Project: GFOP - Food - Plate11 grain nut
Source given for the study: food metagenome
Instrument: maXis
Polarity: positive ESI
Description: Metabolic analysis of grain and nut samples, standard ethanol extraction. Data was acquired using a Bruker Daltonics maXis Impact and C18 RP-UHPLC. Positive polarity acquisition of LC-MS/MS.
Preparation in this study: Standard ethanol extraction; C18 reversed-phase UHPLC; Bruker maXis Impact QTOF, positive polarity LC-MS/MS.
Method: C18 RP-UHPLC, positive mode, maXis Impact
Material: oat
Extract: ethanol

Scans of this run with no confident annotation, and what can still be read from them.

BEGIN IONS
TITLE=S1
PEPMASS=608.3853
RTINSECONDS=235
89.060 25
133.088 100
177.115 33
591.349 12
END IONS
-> Best ion formula, uncertain: C26H58NO14+.

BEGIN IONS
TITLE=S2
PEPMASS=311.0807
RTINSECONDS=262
92.050 17 C6H6N+ from *c1ccc(N)cc1
108.045 32 C6H6NO+
154.061 9 C6H8N3O2+ from *Nc1cc(OC)nc(OC)n1
155.068 7
156.011 42 C6H6NO2S+ from *S(=O)(=O)c1ccc(N)cc1
156.076 100 C6H10N3O2+ from *Nc1cc(OC)nc(OC)n1
157.078 6
173.059 6
218.023 7 C6H8N3O4S+ from *S(=O)(=O)Nc1cc(OC)nc(OC)n1
230.080 5
245.103 13 C12H13N4O2+ loss of H2O2S
311.081 23 C12H15N4O4S+ precursor
END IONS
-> Likely Sulfadimethoxine, COc1cc(NS(=O)(=O)c2ccc(N)cc2)nc(OC)n1 (C12H14N4O4S, [M+H]+). Likely class: Benzene and substituted derivatives.
Ranked candidates for C12H14N4O4S [M+H]+: Sulfadimethoxine, COc1cc(NS(=O)(=O)c2ccc(N)cc2)nc(OC)n1, p=79%; sulphamoprine, COc1cc(OC)nc(NS(=O)(=O)c2ccc(N)cc2)n1, p=9%; Sulfadoxine, COc1ncnc(NS(=O)(=O)c2ccc(N)cc2)c1OC, p=5%; none of these, p=7%

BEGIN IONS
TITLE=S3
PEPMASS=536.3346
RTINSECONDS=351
104.107 22 C5H14NO+
125.000 5 C2H6O4P+
184.073 100 C5H15NO4P+
185.077 5
258.109 5
500.314 4 C26H47NO6P+ loss of 2 H2O
518.325 26 C26H49NO7P+ loss of H2O
519.325 9
END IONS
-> C26H51NO8P+; most likely C26H50NO8P as [M+H]+. No structure assigned. Likely class: Glycerophospholipids.

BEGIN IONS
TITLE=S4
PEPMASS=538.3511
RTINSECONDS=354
104.108 23
124.996 5
184.073 100 C5H15NO4P+
185.075 8
518.328 6
520.345 5
538.351 31 C26H53NO8P+ precursor
END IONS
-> Likely the lipid LPC 18:1;O (C26H52NO8P, [M+H]+). This scan alone may not settle the call.

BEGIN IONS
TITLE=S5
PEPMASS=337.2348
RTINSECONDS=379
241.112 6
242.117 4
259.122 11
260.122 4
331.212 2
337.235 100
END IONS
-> Composition C18H34NaO4+; not identified further. Another ion of the same compound would help confirm this.

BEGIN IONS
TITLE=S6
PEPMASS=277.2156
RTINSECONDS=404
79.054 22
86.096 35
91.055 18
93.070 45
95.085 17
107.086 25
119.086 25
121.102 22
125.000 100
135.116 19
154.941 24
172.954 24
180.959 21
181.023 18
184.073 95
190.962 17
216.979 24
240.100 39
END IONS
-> By mass alone: 121.102 C9H13+, 119.086 C9H11+, 93.070 C7H9+, 91.055 C7H7+, 86.096 C5H12N+, 79.054 C6H7+. No formula scored well. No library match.

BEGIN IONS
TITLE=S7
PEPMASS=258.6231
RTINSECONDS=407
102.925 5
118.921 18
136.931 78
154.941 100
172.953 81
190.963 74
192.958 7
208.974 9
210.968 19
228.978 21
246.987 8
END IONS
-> Reads as inorganic or metal-containing ion.

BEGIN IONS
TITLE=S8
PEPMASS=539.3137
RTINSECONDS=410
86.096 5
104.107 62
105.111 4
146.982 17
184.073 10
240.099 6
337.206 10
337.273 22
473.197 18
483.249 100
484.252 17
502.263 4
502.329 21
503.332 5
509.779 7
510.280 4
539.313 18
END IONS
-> By mass alone: 104.107 C5H14NO+, 86.096 C5H12N+. No formula scored well. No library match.

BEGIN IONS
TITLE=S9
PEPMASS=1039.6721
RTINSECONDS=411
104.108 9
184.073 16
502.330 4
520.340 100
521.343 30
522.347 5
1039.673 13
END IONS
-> Best ion formula, uncertain: C52H101N2O14P2+. Some main peaks are unassigned, so the spectrum may be mixed.

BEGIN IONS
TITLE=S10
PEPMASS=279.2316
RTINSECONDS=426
67.056 33
79.056 18
81.071 84
93.071 22 C7H9+ loss of C11H22O2
95.086 100 C7H11+ loss of C11H20O2
96.091 10
107.085 21
109.101 41 C8H13+ loss of C10H18O2
119.088 13
121.102 16 C9H13+ loss of C9H18O2
131.085 16 C10H11+ loss of C8H20O2
135.117 15 C10H15+ loss of C8H16O2
137.135 12
145.101 11 C11H13+ loss of C7H18O2
147.118 13 C11H15+ loss of C7H16O2
149.133 15 C11H17+ loss of C7H14O2
159.116 9
173.131 9
END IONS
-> Composition C18H31O2+; not identified further. Likely class: Fatty Acyls. This scan alone may not settle the call.

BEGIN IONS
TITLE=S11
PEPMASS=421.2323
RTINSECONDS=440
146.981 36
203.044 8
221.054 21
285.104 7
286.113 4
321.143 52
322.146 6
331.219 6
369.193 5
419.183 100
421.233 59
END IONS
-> Composition C18H39NaO7P+; not identified further. This scan alone may not settle the call.

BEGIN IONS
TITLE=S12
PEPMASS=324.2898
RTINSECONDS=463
62.064 15
67.056 15
79.056 17
81.071 58
91.055 22 C7H7+
93.071 28 C7H9+
95.086 93 C7H11+
105.071 15 C8H9+
107.086 25 C8H11+
109.101 53 C8H13+
119.086 23 C9H11+
121.102 17 C9H13+
123.117 21 C9H15+
133.101 29 C10H13+ loss of C10H25NO2
147.116 16
263.236 16
306.279 100 C20H36NO+ loss of H2O
307.269 40
END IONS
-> C20H38NO2+; most likely C20H37NO2 as [M+H]+. No structure assigned.

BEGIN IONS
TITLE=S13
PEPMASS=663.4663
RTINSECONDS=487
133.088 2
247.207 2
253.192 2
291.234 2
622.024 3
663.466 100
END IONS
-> Best ion formula, uncertain: C33H68NaO11+. Another ion of the same compound would help confirm this.

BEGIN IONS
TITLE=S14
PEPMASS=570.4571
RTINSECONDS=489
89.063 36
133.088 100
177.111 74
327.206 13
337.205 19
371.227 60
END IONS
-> Best ion formula, uncertain: C29H64NO9+. This scan alone may not settle the call.

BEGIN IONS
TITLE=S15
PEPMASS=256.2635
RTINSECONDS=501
88.077 12
102.092 14 C5H12NO+ loss of C11H22
116.108 4 C6H14NO+ loss of C10H20
130.124 5 C7H16NO+ loss of C9H18
256.263 100 C16H34NO+ precursor
END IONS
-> Tentatively amylamine-C11:0, CCCCCCCCCCC(=O)NCCCCC or a related isomer (C16H33NO, [M+H]+). Likely class: Fatty Acyls. This scan alone may not settle the call.

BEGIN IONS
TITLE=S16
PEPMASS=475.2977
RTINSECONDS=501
145.028 8
177.059 10
251.047 49 C12H12O4P+
252.046 5
269.058 6
307.110 100 C16H20O4P+ loss of C12H24
308.115 13
363.172 76 C20H28O4P+ loss of C8H16
364.172 9
419.234 9 C24H36O4P+ loss of C4H8
421.249 5
END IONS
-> C28H44O4P+; most likely C28H43O4P as [M+H]+. No structure assigned. Likely class: Organic phosphoric acids and derivatives.
Ranked candidates for C28H43O4P [M+H]+: bis(2,4-ditert-butylphenyl) hydrogen phosphate, CC(C)(C)c1ccc(OP(=O)(O)Oc2ccc(C(C)(C)C)cc2C(C)(C)C)c(C(C)(C)C)c1, p=30%; bis(2,6-ditert-butylphenyl) hydrogen phosphate, CC(C)(C)c1cccc(C(C)(C)C)c1OP(=O)(O)Oc1c(C(C)(C)C)cccc1C(C)(C)C, p=7%; CC(C)(C)CC(C)(C)c1ccc(OP(=O)(O)Oc2ccc(C(C)(C)CC(C)(C)C)cc2)cc1, p=4%; bis(3,5-ditert-butylphenyl) hydrogen phosphate, CC(C)(C)c1cc(OP(=O)(O)Oc2cc(C(C)(C)C)cc(C(C)(C)C)c2)cc(C(C)(C)C)c1, p=3%; none of these, p=56%

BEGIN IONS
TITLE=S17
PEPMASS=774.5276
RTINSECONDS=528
184.074 34 C5H15NO4P+
198.149 23 C11H20NO2+
238.180 14 C14H24NO2+
259.209 12
261.221 12 C18H29O+
306.279 100 C20H36NO+
307.284 24
308.295 7 C20H38NO+
320.255 7
333.247 12 C24H31N+•
337.271 26
338.270 11 C20H36NO3+
340.287 7
613.481 24 C32H70O8P+ loss of C9H7NO2
614.487 12
615.495 26
631.569 23
632.570 19
END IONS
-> Tentatively the lipid PS 35:2 (C41H76NO10P, [M+H]+).

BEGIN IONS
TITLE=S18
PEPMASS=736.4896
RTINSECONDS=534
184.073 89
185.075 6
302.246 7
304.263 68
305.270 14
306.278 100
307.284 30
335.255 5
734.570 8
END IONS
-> Best ion formula, uncertain: C41H71NO8P+.

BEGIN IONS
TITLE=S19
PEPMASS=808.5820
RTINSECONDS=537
86.096 4 C5H12N+
124.999 4
146.982 44 C2H5NaO4P+
164.993 5 C2H7NaO5P+
184.072 100
335.255 4
337.276 23
338.275 7
353.267 6 C19H38NaO4+
371.283 7
603.532 20 C37H72NaO4+
604.545 7
625.517 32
626.520 18
749.507 35
750.512 24
751.511 5
808.581 67 C44H84NNaO8P+ precursor
END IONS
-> Best ion formula, uncertain: C44H84NNaO8P+. Likely class: Glycerophospholipids. This scan alone may not settle the call.

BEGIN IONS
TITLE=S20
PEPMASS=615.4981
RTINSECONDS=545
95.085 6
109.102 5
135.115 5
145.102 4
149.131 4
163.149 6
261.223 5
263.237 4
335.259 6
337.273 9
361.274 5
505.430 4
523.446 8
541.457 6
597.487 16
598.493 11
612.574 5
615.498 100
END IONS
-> C39H67O5+; most likely C39H66O5 as [M+H]+. No structure assigned.

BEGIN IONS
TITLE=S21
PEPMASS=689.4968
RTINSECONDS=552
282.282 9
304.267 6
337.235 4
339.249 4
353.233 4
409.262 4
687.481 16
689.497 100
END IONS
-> Best ion formula, uncertain: C39H70NaO8+. This scan alone may not settle the call.

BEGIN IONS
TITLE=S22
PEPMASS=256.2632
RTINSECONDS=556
70.067 5
81.071 3 C6H9+ loss of C10H25NO
83.087 5 C6H11+ loss of C10H23NO
84.082 12 C5H10N+ loss of C11H24O
85.083 2
85.103 2
97.101 5 C7H13+ loss of C9H21NO
98.099 3
126.129 2
140.144 2 C9H18N+ loss of C7H16O
196.206 2 C13H26N+ loss of C3H8O
224.236 3
238.253 18 C16H32N+ loss of H2O
239.255 4
256.263 100 C16H34NO+ precursor
END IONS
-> C16H34NO+; most likely C16H33NO as [M+H]+. No structure assigned. This scan alone may not settle the call.

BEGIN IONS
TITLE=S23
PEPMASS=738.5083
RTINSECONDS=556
304.263 11 C20H34NO+
306.279 100 C20H36NO+
307.282 20
337.273 4
END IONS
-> Tentatively CCC=CCC=CCC=CCCCCCCCC(=O)OCC(O)COP(=O)(O)OCCNC(=O)CCCCCCCC=CCC=CCCCCC or a related isomer (C41H72NO8P, [M+H]+). Likely class: Glycerophospholipids.
Ranked candidates for C41H72NO8P [M+H]+: CCC=CCC=CCC=CCCCCCCCC(=O)OCC(O)COP(=O)(O)OCCNC(=O)CCCCCCCC=CCC=CCCCCC, p=51%; none of these, p=49%

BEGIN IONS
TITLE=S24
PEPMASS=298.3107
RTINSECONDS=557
102.091 6 C5H12NO+ loss of C14H28
116.107 3 C6H14NO+ loss of C13H26
256.264 20 C16H34NO+ loss of C3H6
257.267 5
298.310 100 C19H40NO+ precursor
END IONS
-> Tentatively N-ethylheptadecanamide, CCCCCCCCCCCCCCCCC(=O)NCC or a related isomer (C19H39NO, [M+H]+). Likely class: Fatty Acyls.

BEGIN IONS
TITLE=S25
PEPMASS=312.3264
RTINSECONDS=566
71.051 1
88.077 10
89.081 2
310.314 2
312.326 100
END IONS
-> Composition C20H42NO+; not identified further. This scan alone may not settle the call.
